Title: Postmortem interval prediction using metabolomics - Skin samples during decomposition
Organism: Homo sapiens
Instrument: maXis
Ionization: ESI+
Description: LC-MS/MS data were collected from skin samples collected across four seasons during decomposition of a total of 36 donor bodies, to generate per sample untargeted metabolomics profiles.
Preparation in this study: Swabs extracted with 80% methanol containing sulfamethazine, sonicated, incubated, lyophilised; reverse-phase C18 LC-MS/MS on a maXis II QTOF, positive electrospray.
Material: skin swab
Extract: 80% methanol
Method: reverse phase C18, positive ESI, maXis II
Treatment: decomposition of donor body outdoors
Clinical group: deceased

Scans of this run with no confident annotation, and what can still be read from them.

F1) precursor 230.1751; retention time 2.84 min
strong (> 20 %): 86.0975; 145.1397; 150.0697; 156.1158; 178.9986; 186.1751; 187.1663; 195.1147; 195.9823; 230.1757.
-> Best ion formula, uncertain: C12H24NO3+.

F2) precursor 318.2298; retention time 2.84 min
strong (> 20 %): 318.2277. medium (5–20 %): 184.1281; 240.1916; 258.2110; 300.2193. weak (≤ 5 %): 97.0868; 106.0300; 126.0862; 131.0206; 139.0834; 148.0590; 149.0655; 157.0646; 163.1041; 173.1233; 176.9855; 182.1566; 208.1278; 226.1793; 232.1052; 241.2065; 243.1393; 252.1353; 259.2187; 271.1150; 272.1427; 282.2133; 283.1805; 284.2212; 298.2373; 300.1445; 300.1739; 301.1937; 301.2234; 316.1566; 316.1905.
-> Best ion formula, uncertain: C16H32NO5+. This scan alone may not settle the call.

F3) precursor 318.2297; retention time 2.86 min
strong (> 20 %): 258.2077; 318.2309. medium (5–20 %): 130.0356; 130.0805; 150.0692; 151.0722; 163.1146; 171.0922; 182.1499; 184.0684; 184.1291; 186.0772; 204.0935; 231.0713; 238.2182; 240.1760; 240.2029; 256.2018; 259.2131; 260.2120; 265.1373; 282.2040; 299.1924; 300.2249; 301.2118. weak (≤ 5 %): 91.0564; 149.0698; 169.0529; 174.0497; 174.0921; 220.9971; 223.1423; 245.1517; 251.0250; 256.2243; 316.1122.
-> Best ion formula, uncertain: C16H32NO5+. This scan alone may not settle the call.

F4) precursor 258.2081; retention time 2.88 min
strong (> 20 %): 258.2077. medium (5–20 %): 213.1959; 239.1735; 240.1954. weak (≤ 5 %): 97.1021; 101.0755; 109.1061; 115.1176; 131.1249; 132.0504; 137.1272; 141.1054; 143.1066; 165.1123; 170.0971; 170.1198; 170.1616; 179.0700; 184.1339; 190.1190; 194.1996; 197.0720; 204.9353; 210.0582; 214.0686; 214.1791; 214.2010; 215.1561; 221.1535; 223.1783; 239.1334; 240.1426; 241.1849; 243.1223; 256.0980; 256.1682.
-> Best ion formula, uncertain: C14H28NO3+. This scan alone may not settle the call.

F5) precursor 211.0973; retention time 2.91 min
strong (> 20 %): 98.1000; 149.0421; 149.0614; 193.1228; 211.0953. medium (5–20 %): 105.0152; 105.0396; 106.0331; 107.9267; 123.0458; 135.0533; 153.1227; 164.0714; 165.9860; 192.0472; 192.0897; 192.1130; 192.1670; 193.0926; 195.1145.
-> The ion is C11H15O4+. This scan alone may not settle the call. Much of the strong signal is not assigned to this ion.

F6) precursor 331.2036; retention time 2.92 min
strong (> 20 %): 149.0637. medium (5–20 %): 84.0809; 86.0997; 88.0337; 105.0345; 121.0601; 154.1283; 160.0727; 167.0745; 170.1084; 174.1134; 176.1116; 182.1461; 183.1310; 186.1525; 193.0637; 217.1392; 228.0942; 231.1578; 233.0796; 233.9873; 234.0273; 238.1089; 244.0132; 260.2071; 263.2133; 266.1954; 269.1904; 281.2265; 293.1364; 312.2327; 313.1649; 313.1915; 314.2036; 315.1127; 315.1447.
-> Small ions: 84.0809 C5H10N+. Candidate ion formulas, none certain: C16H31N2O3S+ 0.14. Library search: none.

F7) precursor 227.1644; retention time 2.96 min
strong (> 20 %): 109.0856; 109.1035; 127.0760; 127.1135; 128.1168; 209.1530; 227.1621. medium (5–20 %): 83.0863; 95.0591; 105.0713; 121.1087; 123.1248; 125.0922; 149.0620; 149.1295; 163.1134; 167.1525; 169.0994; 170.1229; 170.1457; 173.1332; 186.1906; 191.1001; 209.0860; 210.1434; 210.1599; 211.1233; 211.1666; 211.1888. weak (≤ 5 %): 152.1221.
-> Best ion formula, uncertain: C13H23O3+. Estimated probability 0.60.
Peaks:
- 83.0863 C6H11+
- 105.0713 C8H9+
- 127.0760 C7H11O2+
- 127.1135 C8H15O+
- 163.1134 C11H15O+
- 173.1332 C13H17+
- 209.1530 C13H21O2+
- 227.1621 C13H23O3+ (precursor)

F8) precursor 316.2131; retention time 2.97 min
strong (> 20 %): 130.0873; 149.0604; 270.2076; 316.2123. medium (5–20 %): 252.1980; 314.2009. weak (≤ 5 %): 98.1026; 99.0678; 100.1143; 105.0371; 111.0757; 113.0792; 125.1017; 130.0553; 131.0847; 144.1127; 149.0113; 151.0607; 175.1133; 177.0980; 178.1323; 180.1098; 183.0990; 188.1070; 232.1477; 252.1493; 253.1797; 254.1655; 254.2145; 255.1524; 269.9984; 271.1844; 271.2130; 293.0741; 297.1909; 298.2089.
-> Best ion formula, uncertain: C16H30NO5+. This scan alone may not settle the call. Estimated probability 0.68.
Peaks:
- 130.0873 C6H12NO2+
- 131.0847 C10H11+
- 149.0604 C9H9O2+
- 252.1980 C15H26NO2+
- 253.1797 C15H25O3+
- 270.2076 C15H28NO3+
- 316.2123 C16H30NO5+ (precursor)

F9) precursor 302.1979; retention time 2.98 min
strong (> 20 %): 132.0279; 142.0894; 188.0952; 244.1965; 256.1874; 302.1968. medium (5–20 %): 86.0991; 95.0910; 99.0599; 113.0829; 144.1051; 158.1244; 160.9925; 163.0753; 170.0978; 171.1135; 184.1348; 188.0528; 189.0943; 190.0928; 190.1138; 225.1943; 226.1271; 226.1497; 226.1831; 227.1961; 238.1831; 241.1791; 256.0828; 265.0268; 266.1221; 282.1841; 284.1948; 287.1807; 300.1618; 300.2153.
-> Best ion formula, uncertain: C15H28NO5+. This scan alone may not settle the call. Much of the strong signal is not assigned to this ion.

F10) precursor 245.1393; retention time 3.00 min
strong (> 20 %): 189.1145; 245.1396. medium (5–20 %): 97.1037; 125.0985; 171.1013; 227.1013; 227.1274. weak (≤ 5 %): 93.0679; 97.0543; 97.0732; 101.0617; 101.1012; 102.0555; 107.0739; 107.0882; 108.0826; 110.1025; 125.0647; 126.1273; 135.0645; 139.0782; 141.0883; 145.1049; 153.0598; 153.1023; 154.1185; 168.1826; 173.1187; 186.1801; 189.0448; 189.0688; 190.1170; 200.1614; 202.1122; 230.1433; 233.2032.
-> The ion is C12H21O5+. This scan alone may not settle the call.

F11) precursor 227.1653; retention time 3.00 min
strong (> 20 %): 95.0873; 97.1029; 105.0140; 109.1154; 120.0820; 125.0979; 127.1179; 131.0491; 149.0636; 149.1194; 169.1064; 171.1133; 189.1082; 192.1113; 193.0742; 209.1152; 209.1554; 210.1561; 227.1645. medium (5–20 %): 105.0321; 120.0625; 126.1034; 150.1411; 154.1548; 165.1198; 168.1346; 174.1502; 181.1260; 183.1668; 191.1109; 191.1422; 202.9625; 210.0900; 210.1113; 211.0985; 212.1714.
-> Precursor loses H2O to 209.1554, C6H6 to 149.1194. Small ions: 125.0979 C8H13O+, 97.1029 C7H13+, 95.0873 C7H11+. No formula scored well. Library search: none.

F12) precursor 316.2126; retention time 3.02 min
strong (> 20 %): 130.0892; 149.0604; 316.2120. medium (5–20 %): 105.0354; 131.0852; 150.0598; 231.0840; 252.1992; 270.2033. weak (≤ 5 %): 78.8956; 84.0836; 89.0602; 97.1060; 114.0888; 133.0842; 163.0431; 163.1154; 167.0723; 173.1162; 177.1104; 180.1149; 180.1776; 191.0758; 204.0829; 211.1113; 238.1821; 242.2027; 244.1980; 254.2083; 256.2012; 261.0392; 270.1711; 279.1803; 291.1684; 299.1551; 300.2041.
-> Best ion formula, uncertain: C16H30NO5+. This scan alone may not settle the call. Estimated probability 0.78.
Peaks:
- 89.0602 C4H9O2+
- 131.0852 C10H11+
- 133.0842 C6H13O3+
- 149.0604 C9H9O2+
- 173.1162 C9H17O3+
- 177.1104 C8H17O4+
- 238.1821 C14H24NO2+
- 270.1711 C14H24NO4+
- 316.2120 C16H30NO5+ (precursor)

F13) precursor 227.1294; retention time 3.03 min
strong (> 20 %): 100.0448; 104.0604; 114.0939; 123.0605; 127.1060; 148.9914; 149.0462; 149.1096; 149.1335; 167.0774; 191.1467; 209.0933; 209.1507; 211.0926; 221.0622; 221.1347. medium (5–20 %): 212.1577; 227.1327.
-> Best ion formula, uncertain: C12H19O4+. This scan alone may not settle the call. Much of the strong signal is not assigned to this ion.

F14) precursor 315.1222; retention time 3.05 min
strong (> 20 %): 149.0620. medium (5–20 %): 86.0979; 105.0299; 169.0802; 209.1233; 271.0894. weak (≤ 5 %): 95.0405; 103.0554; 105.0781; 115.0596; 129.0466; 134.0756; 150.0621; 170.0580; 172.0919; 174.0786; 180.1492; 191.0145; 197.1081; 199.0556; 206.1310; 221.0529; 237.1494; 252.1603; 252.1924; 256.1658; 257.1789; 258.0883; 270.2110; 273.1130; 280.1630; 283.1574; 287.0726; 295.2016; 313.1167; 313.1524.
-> The ion is C18H19O5+. This scan alone may not settle the call. Much of the strong signal is not assigned to this ion.

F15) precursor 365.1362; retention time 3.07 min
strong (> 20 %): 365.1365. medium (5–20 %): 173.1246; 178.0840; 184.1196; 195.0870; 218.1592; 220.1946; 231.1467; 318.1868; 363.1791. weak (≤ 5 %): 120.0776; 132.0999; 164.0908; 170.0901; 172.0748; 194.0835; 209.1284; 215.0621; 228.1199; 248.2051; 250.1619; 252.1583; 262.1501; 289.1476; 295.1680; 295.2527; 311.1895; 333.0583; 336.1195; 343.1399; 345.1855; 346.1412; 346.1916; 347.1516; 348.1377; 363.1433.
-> The ion is C20H22NaO5+. This ion alone may not settle the call.
